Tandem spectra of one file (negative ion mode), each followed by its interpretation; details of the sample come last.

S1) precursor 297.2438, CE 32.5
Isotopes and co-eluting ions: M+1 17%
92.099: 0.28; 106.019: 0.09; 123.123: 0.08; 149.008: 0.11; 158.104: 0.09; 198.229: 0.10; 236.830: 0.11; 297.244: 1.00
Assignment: Composition C18H33O3-; not identified further. It comes off at 3.5 min.

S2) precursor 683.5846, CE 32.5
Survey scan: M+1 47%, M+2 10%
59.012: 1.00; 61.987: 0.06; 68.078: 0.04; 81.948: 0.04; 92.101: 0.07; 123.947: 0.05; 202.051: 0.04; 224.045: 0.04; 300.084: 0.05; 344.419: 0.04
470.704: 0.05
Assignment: Best ion formula, uncertain: C41H79O7-. This scan alone may not settle the call. It comes off at 3.7 min.

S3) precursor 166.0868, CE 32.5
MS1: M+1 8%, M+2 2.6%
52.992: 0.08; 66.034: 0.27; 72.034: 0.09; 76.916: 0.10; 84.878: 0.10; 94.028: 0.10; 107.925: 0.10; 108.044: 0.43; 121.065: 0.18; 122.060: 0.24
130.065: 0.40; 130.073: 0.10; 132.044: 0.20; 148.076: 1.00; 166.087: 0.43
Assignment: Mass differences fit H2O to 148.076, 2 H2O to 130.065, CH3NO to 121.065. It comes off at 4.0 min.

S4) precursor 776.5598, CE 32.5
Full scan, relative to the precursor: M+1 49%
92.099: 0.22; 92.105: 0.13; 140.011: 0.16; 196.037: 0.12; 198.984: 0.08; 234.932: 0.07; 255.234: 0.34; 329.249: 1.00 "C22H33O2-"; 331.263: 0.37 "C22H35O2-"; 464.313: 0.15
561.871: 0.08
Assignment: Best ion formula, uncertain: C43H80NNaO7P-. Another ion of the same compound would help confirm this. It comes off at 3.5 min.

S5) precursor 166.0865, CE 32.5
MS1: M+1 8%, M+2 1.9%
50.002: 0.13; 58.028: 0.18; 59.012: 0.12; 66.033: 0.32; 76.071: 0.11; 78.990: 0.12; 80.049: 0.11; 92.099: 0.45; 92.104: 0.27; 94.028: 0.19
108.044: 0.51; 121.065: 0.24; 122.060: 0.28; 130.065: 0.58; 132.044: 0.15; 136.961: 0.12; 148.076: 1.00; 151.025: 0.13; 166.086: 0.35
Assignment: Mass differences fit H2O to 148.076, 2 H2O to 130.065, CH3NO to 121.065. It comes off at 3.7 min.

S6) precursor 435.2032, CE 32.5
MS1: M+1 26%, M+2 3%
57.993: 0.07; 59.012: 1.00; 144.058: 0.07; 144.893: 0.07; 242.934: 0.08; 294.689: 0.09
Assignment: Best ion formula, uncertain: C23H31O8-. This scan alone may not settle the call. It comes off at 4.3 min.

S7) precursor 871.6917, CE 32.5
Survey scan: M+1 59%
78.958: 1.00; 89.023: 0.08; 168.042: 0.82 "C4H11NO4P-"; 350.127: 0.09; 637.101: 0.09; 797.653: 0.82 "C46H90N2O6P-"
Assignment: C49H96N2O8P-; most likely C47H93N2O6P as [M+CH3COO]-. No structure assigned. Class: Sphingolipids. It comes off at 3.6 min.

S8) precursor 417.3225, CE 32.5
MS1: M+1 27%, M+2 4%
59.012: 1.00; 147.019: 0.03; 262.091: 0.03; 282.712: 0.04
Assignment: Best ion formula, uncertain: C23H45O6-. It comes off at 4.9 min.

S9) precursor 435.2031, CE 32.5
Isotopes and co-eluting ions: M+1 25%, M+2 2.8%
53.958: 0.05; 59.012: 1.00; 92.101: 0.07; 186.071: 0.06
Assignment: Best ion formula, uncertain: C23H31O8-. It comes off at 4.6 min.

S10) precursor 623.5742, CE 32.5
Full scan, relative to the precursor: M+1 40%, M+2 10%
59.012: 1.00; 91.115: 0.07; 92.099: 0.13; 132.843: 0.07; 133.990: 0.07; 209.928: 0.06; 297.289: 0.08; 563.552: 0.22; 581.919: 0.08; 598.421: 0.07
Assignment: Best ion formula, uncertain: C38H75N2O4-. This scan alone may not settle the call. It comes off at 3.6 min.

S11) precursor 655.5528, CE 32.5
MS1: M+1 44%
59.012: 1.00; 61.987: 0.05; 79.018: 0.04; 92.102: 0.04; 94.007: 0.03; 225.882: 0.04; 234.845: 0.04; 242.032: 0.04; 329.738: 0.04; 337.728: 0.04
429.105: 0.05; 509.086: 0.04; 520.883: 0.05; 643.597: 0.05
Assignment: Best ion formula, uncertain: C39H75O7-. It comes off at 3.7 min.

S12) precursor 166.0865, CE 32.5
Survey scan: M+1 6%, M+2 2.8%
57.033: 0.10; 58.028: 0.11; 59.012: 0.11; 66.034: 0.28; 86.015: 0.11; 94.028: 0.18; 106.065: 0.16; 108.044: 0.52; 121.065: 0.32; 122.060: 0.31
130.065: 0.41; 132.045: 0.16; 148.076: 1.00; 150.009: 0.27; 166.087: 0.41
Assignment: Mass differences fit H2O to 148.076, 2 H2O to 130.065, CH3NO to 121.065, C2H4O2 to 106.065. It comes off at 3.6 min.

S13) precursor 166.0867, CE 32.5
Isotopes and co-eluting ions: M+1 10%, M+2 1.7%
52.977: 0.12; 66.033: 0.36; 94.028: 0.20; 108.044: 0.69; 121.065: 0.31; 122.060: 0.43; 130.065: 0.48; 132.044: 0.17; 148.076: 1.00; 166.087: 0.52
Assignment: Mass differences fit H2O to 148.076, 2 H2O to 130.065, CH3NO to 121.065. It comes off at 4.1 min.

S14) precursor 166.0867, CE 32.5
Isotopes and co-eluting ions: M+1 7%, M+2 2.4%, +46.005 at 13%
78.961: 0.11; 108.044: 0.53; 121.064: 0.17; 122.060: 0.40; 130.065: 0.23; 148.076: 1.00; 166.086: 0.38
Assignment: Mass differences fit H2O to 148.076, 2 H2O to 130.065, CH3NO to 121.064. It comes off at 4.3 min.

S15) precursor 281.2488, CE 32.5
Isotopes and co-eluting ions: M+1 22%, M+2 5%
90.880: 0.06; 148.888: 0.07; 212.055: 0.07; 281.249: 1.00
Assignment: Composition C18H33O2-; not identified further. It comes off at 4.9 min.

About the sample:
Species: Homo sapiens
MS platform: Thermo Q Exactive Orbitrap
Method: negative ion mode, C18 reversed phase
Strain: A375
Extract: methanol
Material: melanoma cells
Sample: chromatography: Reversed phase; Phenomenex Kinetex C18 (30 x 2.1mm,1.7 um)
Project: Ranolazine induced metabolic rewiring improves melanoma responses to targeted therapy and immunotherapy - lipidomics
